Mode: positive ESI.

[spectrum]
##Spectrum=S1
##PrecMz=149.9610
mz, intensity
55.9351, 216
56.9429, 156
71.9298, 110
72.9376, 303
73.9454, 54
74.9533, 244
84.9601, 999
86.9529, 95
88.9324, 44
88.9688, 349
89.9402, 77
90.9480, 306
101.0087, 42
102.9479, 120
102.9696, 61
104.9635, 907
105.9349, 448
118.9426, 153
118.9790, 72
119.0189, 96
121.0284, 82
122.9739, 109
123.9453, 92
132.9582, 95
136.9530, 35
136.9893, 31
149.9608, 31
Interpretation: Reads as inorganic or metal-containing ion. RT = 896 s

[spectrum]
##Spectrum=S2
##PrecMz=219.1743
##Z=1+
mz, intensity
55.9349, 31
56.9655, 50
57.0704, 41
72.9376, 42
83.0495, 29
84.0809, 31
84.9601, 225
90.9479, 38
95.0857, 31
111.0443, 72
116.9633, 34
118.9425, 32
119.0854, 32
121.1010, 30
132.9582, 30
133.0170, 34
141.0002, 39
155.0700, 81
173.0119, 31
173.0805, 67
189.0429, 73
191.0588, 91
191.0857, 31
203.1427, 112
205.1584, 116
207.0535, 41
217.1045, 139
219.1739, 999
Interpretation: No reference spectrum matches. Formula: undetermined. By mass alone: 121.1010 C9H13+, 119.0854 C9H11+, 95.0857 C7H11+, 83.0495 C5H7O+, 57.0704 C4H9+. RT = 897 s

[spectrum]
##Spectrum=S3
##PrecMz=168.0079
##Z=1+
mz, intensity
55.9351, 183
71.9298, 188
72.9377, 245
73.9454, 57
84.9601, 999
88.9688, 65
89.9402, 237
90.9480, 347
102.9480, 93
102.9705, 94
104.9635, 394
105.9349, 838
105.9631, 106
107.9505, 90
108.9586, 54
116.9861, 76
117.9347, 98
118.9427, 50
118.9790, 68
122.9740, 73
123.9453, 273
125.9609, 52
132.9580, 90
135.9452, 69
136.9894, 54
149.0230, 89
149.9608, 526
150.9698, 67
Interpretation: Reads as inorganic or metal-containing ion. RT = 897 s

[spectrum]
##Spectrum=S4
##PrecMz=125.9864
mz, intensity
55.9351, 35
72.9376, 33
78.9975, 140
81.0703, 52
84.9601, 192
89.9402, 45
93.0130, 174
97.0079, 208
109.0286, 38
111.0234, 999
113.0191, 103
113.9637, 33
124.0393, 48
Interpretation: Likely calcium adduct ion: CaC3H4NO2+. RT = 897 s

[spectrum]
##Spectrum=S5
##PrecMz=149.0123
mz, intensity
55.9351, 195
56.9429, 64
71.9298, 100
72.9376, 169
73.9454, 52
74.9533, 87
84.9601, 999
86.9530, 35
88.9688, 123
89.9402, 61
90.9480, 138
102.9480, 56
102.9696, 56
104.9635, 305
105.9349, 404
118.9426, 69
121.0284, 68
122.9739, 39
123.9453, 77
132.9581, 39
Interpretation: Reads as inorganic or metal-containing ion. RT = 898 s

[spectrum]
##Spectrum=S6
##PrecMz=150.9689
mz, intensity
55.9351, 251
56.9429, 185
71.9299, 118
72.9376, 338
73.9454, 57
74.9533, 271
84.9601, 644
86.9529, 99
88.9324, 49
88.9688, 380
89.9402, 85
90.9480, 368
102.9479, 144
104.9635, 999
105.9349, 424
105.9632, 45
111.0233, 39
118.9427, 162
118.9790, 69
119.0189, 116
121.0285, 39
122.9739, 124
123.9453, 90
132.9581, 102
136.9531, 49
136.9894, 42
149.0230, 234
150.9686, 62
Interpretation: Reads as inorganic or metal-containing ion. RT = 898 s

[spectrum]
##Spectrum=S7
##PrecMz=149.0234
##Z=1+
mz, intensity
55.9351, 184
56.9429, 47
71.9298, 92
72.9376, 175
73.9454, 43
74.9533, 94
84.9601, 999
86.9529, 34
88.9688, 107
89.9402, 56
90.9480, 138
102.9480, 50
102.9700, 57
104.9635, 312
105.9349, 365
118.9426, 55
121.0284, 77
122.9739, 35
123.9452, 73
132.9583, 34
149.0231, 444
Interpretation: Reads as inorganic or metal-containing ion. RT = 898 s

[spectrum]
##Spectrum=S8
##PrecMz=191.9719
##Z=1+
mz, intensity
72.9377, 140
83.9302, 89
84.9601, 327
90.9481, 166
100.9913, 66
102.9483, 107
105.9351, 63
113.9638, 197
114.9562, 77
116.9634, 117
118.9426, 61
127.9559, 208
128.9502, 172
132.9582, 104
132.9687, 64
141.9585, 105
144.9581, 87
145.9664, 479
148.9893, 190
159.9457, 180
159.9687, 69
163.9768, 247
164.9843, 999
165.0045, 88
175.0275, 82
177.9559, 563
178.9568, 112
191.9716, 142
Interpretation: Reads as inorganic or metal-containing ion. RT = 898 s

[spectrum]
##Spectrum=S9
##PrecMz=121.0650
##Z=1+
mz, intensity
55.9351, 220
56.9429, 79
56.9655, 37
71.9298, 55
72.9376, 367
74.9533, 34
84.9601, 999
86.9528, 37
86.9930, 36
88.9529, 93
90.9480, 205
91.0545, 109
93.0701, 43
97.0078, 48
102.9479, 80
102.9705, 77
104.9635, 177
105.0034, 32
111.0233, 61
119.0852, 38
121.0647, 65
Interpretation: Ion formula probably C8H9O+. This spectrum alone may not be enough to confirm it. Some main peaks are unassigned, so the spectrum may be mixed. RT = 898 s

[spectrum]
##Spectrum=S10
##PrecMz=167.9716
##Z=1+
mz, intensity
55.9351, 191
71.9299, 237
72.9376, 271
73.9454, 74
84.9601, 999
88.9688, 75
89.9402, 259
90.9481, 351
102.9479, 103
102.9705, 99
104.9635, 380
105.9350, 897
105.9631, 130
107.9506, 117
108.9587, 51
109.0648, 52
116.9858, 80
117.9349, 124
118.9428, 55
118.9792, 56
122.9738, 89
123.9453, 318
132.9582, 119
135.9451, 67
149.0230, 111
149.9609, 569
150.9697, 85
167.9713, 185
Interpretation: Reads as inorganic or metal-containing ion. RT = 899 s

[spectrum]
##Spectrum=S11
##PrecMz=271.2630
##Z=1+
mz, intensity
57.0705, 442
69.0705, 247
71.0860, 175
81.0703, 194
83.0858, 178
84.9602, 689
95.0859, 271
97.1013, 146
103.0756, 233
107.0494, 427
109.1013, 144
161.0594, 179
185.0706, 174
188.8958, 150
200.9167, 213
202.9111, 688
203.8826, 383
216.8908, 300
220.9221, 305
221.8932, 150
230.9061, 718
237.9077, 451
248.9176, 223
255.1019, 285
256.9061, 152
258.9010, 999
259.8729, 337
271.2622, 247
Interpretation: Likely formula C17H34O2 ([M+H]+, ion C17H35O2+). Some main peaks are unassigned, so the spectrum may be mixed. RT = 899 s

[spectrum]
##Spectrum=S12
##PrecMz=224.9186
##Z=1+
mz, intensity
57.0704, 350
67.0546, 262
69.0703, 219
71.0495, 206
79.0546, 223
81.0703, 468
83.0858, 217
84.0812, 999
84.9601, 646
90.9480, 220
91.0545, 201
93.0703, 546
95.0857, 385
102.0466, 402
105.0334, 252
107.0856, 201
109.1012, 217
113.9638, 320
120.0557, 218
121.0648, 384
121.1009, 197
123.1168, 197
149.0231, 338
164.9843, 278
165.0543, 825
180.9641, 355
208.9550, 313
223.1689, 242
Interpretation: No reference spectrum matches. Formula: undetermined. RT = 899 s

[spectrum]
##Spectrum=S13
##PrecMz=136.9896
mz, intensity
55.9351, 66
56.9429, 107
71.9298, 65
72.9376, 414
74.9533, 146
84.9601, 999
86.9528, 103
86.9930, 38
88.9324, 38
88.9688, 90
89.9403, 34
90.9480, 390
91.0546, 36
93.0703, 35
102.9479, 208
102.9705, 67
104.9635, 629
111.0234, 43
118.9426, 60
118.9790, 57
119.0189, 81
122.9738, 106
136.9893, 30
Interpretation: Reads as inorganic or metal-containing ion. RT = 899 s

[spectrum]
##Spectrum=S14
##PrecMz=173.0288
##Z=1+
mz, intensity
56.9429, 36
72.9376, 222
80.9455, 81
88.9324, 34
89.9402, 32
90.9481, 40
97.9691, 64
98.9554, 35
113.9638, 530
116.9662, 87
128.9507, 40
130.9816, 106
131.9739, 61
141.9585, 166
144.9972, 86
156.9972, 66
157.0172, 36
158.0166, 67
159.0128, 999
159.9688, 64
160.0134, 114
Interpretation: Reads as inorganic or metal-containing ion. RT = 900 s

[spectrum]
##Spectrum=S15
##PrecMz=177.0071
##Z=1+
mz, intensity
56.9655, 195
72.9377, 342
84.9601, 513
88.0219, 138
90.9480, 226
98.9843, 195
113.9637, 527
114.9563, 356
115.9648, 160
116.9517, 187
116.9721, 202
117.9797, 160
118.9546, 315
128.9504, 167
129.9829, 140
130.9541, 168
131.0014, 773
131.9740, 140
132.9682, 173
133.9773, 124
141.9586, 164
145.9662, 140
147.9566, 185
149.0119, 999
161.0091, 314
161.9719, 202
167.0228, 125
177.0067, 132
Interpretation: Reads as inorganic or metal-containing ion. RT = 900 s

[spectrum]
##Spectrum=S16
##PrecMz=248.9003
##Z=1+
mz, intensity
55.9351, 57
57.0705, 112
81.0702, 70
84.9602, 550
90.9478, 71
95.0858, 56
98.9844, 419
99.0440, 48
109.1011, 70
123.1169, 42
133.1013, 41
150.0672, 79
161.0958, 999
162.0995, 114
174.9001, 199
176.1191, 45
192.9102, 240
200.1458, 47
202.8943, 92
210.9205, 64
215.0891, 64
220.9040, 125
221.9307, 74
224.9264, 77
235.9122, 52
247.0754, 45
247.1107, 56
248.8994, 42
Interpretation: Reads as inorganic or metal-containing ion. RT = 900 s

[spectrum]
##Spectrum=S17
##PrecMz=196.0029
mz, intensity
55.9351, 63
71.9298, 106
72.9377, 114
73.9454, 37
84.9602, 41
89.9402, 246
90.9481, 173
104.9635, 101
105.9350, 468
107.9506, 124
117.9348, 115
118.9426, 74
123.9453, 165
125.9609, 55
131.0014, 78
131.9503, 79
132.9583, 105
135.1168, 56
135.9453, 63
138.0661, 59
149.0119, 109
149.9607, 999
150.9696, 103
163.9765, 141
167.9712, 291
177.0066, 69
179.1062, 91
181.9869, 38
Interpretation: Reads as inorganic or metal-containing ion. RT = 900 s

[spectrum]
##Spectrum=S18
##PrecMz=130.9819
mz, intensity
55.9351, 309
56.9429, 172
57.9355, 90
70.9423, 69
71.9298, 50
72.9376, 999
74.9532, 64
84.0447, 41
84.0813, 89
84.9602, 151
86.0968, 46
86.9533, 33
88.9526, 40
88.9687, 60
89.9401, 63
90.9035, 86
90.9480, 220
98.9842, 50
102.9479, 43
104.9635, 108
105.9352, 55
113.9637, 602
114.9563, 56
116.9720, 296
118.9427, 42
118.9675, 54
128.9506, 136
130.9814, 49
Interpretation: Reads as inorganic or metal-containing ion. RT = 901 s

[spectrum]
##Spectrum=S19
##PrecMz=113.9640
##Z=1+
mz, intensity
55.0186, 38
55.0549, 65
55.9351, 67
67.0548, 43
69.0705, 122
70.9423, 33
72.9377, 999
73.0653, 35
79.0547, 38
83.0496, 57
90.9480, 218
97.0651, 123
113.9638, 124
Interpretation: Likely iron adduct ion: FeC2H4NO+. RT = 901 s

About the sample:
Organism or sample type: Nelumbo nucifera
Mass spectrometer: Q Exactive
Study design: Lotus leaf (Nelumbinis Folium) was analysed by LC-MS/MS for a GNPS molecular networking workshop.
Material: leaf
Method: Q Exactive
Study: Workshop molecular network
Keywords: Lotus leaf (Nelumbinis Folium), GNPS
MassIVE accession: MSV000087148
